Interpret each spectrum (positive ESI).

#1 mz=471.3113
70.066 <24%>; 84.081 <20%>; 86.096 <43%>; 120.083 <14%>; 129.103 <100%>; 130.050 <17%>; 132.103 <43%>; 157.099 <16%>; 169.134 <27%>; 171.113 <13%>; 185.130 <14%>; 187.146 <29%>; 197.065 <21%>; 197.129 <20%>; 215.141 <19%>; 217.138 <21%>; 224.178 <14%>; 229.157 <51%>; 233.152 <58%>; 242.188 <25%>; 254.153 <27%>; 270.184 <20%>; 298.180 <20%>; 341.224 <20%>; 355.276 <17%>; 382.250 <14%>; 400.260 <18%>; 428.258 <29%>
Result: By mass alone: 132.103 C6H14NO2+, 86.096 C5H12N+, 84.081 C5H10N+, 70.066 C4H8N+. tR 3.6 min.

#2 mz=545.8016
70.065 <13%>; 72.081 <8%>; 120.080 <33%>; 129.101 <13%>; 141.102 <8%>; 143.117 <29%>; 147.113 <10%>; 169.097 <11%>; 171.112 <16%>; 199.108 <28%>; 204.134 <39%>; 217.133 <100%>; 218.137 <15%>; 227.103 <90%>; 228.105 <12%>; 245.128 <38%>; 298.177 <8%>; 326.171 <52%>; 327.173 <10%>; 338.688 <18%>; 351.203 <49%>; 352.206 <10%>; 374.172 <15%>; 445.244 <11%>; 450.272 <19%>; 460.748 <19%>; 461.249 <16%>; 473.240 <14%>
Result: By mass alone: 72.081 C4H10N+, 70.065 C4H8N+. tR 3.7 min.

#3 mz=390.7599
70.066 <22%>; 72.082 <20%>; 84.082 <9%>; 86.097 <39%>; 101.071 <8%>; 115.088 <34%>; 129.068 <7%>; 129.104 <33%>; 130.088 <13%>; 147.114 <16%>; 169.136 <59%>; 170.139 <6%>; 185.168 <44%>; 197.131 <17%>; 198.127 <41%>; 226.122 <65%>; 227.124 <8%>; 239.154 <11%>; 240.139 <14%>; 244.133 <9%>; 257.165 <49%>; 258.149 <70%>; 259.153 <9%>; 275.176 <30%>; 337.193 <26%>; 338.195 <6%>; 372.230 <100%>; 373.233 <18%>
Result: By mass alone: 101.071 C4H9N2O+, 86.097 C5H12N+, 84.082 C5H10N+, 72.082 C4H10N+, 70.066 C4H8N+. tR 2.8 min.

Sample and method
Species: Mus musculus
Instrument: impact
Study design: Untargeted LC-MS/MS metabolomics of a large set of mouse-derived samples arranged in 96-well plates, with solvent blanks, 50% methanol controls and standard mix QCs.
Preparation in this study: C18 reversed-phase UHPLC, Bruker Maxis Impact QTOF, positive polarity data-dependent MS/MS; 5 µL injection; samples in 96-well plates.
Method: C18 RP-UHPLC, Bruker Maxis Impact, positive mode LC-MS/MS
